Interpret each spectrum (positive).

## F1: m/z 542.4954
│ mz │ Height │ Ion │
│ 283.2830 │ 58 │  │
│ 282.2745 │ 71 │  │
│ 265.2604 │ 136 │  │
│ 264.2675 │ 999 │ C18H34N+ │
│ 263.2604 │ 111 │  │
│ 262.2525 │ 500 │ C18H32N+ │
│ 211.2119 │ 52 │  │
│ 157.1054 │ 66 │  │
│ 135.1129 │ 73 │  │
│ 119.0866 │ 77 │ C9H11+ │
│ 111.1164 │ 68 │ C8H15+ │
│ 95.0871 │ 102 │ C7H11+ │
Annotation: A weak lead: Cer 36:4;O2, C36H65NO3, [M+H-H2O]+. A better scan would help confirm this. Estimated probability 0.56. RT = 632 s

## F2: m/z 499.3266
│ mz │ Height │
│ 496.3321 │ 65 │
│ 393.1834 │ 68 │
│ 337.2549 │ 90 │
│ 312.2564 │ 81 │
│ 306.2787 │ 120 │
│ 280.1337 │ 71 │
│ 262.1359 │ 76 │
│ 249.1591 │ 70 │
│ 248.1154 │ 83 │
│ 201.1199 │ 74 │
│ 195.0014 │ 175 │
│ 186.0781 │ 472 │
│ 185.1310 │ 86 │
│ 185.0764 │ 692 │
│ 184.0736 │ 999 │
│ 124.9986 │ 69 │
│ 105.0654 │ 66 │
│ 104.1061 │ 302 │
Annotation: By mass alone: 104.1061 C5H14NO+. Often a marker: 104.1061 (choline); isomers are possible. RT = 373 s

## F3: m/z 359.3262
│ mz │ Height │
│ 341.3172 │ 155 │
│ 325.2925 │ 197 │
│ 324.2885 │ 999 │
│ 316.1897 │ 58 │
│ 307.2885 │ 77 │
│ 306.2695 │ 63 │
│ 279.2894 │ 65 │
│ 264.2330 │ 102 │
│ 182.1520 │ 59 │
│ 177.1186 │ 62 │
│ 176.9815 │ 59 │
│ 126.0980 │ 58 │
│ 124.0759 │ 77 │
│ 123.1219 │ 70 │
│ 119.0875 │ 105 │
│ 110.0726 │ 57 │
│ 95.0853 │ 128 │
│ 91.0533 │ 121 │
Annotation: Neutral losses: H2O to 341.3172, H2O + NH3 to 324.2885. Tentative formulas, best first: C20H43N2O3+ (score 0.72, explains 59%). If right, neutral C20H42N2O3, [M+H]+. Under C20H43N2O3+: assigned ions: 341.3172 C20H41N2O2+, 324.2885 C20H38NO2+, 264.2330 C17H30NO+, 124.0759 C7H10NO+, 119.0875 C9H11+, 95.0853 C7H11+, 91.0533 C7H7+. RT = 315 s

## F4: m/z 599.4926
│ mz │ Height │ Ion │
│ 541.3419 │ 96 │  │
│ 297.2438 │ 152 │ C18H33O3+ │
│ 285.2465 │ 92 │ C17H33O3+ │
│ 280.2368 │ 125 │  │
│ 279.2326 │ 999 │ C18H31O2+ │
│ 261.2219 │ 289 │ C18H29O+ │
│ 253.2173 │ 178 │ C16H29O2+ │
│ 243.2095 │ 121 │ C18H27+ │
│ 235.2055 │ 203 │ C16H27O+ │
│ 217.1953 │ 165 │ C16H25+ │
│ 179.1412 │ 115 │  │
│ 161.1310 │ 106 │  │
│ 153.1296 │ 95 │ C10H17O+ │
│ 146.9813 │ 127 │  │
│ 137.1339 │ 221 │ C10H17+ │
│ 135.1184 │ 117 │ C10H15+ │
│ 109.1048 │ 238 │  │
│ 81.0706 │ 205 │ C6H9+ │
Annotation: Ion formula probably C35H67O7+. RT = 506 s

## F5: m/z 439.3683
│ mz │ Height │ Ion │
│ 439.3664 │ 915 │ C24H47N4O3+ precursor │
│ 422.3456 │ 198 │  │
│ 381.3214 │ 84 │ C21H41N4O2+ (loss of C3H6O) │
│ 380.3218 │ 415 │  │
│ 379.3267 │ 52 │  │
│ 336.3262 │ 92 │ C22H42NO+ │
│ 175.1225 │ 666 │ C11H15N2+ │
│ 159.0969 │ 64 │  │
│ 159.0770 │ 89 │ C6H11N2O3+ │
│ 158.0935 │ 999 │ C6H12N3O2+ │
│ 141.0504 │ 80 │  │
│ 130.0976 │ 113 │ C5H12N3O+ │
│ 121.1017 │ 75 │ C9H13+ │
│ 116.0716 │ 764 │ C5H10NO2+ │
│ 115.0865 │ 222 │ C5H11N2O+ │
│ 114.1021 │ 79 │ C5H12N3+ │
│ 112.0873 │ 216 │ C5H10N3+ │
│ 109.1012 │ 57 │ C8H13+ │
Annotation: Likely the lipid FA 18:1 amide of arginine (C24H46N4O3, [M+H]+). Estimated probability 0.85. RT = 444 s

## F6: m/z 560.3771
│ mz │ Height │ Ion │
│ 560.3796 │ 79 │  │
│ 503.3098 │ 82 │  │
│ 502.3050 │ 224 │  │
│ 501.3025 │ 999 │ C24H47NaO7P+ (loss of C3H9N) │
│ 457.2776 │ 37 │  │
│ 356.3326 │ 66 │  │
│ 355.3241 │ 247 │ C22H43O3+ │
│ 334.9763 │ 39 │  │
│ 258.2343 │ 38 │  │
│ 203.1837 │ 47 │  │
│ 189.0174 │ 48 │  │
│ 184.0747 │ 76 │  │
│ 168.0301 │ 42 │ C7H6NO4+ │
│ 149.0148 │ 93 │  │
│ 146.9851 │ 241 │ C4H4O4P+ │
│ 105.1181 │ 79 │  │
│ 104.1091 │ 395 │ C5H14NO+ │
│ 91.0553 │ 40 │ C7H7+ │
Annotation: A weak lead: LPC 19:0, C27H56NO7P, [M+Na]+. Estimated probability 0.55. RT = 467 s

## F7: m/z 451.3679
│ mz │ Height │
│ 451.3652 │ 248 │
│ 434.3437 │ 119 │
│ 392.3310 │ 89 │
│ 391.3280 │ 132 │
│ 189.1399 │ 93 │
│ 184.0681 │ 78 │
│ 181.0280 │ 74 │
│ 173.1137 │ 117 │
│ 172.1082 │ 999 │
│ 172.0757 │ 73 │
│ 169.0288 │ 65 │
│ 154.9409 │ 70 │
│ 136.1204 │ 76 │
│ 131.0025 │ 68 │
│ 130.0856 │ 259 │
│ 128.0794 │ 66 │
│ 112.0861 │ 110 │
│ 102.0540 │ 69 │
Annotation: Neutral losses: NH3 to 434.3437. By mass alone: 102.0540 C4H8NO2+. RT = 449 s

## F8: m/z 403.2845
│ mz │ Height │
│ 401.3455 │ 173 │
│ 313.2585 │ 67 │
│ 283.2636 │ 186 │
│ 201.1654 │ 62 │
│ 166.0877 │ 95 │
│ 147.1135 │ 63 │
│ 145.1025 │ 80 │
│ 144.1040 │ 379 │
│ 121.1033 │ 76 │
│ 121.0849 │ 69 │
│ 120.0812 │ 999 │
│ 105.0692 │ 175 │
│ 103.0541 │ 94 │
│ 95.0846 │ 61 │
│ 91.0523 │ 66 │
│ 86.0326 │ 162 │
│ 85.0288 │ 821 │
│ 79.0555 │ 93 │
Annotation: By mass alone: 144.1040 C7H14NO2+, 121.1033 C9H13+, 79.0555 C6H7+. RT = 484 s

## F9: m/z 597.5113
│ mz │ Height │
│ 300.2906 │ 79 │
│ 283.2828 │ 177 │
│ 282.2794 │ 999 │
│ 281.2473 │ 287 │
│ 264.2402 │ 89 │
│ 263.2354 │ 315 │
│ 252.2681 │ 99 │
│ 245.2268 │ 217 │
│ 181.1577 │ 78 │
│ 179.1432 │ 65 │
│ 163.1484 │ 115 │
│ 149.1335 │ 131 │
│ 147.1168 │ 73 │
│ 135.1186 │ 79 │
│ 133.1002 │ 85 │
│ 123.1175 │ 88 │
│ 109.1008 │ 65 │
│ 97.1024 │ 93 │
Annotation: The ion is C36H69O6+. Much of the strong signal is not assigned to this ion. RT = 414 s

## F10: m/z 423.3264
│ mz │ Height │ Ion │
│ 231.1417 │ 109 │  │
│ 205.1228 │ 230 │  │
│ 191.1029 │ 109 │ C10H16NaO2+ │
│ 189.1232 │ 99 │  │
│ 189.0935 │ 109 │ C12H13O2+ │
│ 177.0956 │ 147 │  │
│ 175.1208 │ 107 │  │
│ 166.0965 │ 155 │  │
│ 165.0933 │ 999 │ C10H13O2+ │
│ 149.1353 │ 262 │  │
│ 149.0961 │ 185 │ C10H13O+ │
│ 137.0975 │ 148 │ C9H13O+ │
│ 135.1164 │ 152 │  │
│ 133.1020 │ 175 │ C10H13+ │
│ 121.1014 │ 100 │ C9H13+ │
│ 109.1040 │ 108 │  │
│ 107.0885 │ 300 │  │
│ 81.0707 │ 110 │ C6H9+ │
Annotation: Ion C27H44NaO2+, likely [M+Na]+ of C27H44O2; structure open. Another ion of the same compound would help confirm this. Estimated probability 0.81. RT = 558 s

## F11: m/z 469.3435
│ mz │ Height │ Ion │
│ 431.8235 │ 61 │  │
│ 409.3861 │ 61 │  │
│ 342.3182 │ 103 │ C24H40N+ │
│ 341.3090 │ 556 │  │
│ 205.1060 │ 94 │  │
│ 189.0791 │ 79 │  │
│ 188.0741 │ 999 │  │
│ 170.0599 │ 106 │ C11H8NO+ │
│ 169.0304 │ 313 │  │
│ 159.0905 │ 308 │ C10H11N2+ │
│ 147.0686 │ 112 │  │
│ 146.0605 │ 282 │ C9H8NO+ │
│ 144.0825 │ 111 │ C10H10N+ │
│ 130.0665 │ 69 │ C9H8N+ │
│ 112.9995 │ 286 │ C3HN2O3+ │
│ 112.9807 │ 81 │  │
│ 98.9874 │ 62 │  │
│ 88.0792 │ 90 │  │
Annotation: The ion is C29H45N2O3+. Estimated probability 0.95. RT = 509 s

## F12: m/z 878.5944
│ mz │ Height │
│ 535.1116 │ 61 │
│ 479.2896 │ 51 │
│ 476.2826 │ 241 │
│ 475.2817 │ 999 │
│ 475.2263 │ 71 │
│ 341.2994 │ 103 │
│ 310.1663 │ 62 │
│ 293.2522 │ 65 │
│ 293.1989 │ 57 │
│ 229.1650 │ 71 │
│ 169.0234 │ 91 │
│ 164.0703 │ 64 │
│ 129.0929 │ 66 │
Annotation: By mass alone: 169.0234 C6H5N2O4+, 129.0929 C7H13O2+. RT = 516 s

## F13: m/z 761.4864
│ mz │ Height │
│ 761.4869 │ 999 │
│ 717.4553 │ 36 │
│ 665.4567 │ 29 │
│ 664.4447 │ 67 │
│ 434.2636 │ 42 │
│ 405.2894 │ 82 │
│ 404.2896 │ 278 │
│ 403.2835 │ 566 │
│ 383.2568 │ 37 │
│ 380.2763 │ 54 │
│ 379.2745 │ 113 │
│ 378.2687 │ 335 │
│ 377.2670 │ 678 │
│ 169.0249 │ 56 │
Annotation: Ion formula probably C42H66N4NaO7+. Another ion of the same compound would help confirm this. Estimated probability 0.85. RT = 478 s

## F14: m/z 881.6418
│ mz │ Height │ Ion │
│ 454.3207 │ 35 │  │
│ 453.3194 │ 303 │  │
│ 452.3151 │ 999 │  │
│ 430.3332 │ 65 │  │
│ 341.3070 │ 50 │ C21H41O3+ │
│ 169.0253 │ 45 │  │
│ 166.0868 │ 164 │ C9H12NO2+ │
Annotation: Ion formula probably C54H86N2NaO6+. Another ion of the same compound would help confirm this. Estimated probability 0.64. RT = 522 s

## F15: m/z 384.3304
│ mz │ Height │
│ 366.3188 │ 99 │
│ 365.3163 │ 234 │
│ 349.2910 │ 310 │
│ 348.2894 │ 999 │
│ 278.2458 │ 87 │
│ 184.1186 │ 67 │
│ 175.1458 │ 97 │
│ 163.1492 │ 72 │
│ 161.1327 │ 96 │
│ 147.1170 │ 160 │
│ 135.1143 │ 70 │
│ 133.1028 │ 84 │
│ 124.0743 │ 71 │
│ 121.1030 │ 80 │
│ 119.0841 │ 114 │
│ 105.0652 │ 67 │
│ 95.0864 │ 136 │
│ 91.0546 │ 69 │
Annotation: By mass alone: 163.1492 C12H19+, 121.1030 C9H13+, 95.0864 C7H11+. Tentative formulas, best first: C23H46NOS+ (score 0.24, explains 72%). RT = 312 s

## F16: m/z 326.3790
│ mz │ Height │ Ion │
│ 326.3824 │ 999 │ C22H48N+ precursor │
│ 187.2249 │ 189 │  │
│ 186.2226 │ 971 │ C12H28N+ │
│ 185.2100 │ 52 │  │
│ 184.2104 │ 55 │  │
Annotation: The ion is C22H48N+. Likely class: Organonitrogen compounds. A better scan would help confirm this. Estimated probability 0.98. RT = 587 s

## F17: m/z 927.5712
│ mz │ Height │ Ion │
│ 795.5356 │ 60 │  │
│ 615.2485 │ 75 │  │
│ 571.1733 │ 54 │  │
│ 557.2545 │ 63 │ C20H47O13P2+ │
│ 546.3586 │ 74 │  │
│ 524.3729 │ 82 │  │
│ 510.2564 │ 56 │  │
│ 476.2881 │ 323 │  │
│ 475.2784 │ 999 │  │
│ 342.3156 │ 62 │  │
│ 341.3008 │ 132 │  │
│ 338.2891 │ 62 │  │
│ 337.2786 │ 454 │  │
│ 337.2104 │ 54 │  │
│ 283.2281 │ 68 │  │
│ 154.9891 │ 66 │  │
│ 134.9876 │ 57 │  │
│ 111.0806 │ 58 │ C7H11O+ │
Annotation: Ion formula probably C44H90NaO14P2+. Another ion of the same compound would help confirm this. Estimated probability 0.88. RT = 516 s

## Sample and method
Species: Mus musculus
Acquired on: maXis
Extract: methanol-water (7:3)
Method: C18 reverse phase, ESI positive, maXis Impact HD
Health: healthy
Material: jejunum
Background: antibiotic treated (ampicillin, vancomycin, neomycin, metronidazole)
Treatment: gavage of Glycocholic acid
Data set: Antibiotic Mice All Tissue
Keywords: Antibiotics, Bile Acids, Mice tissue
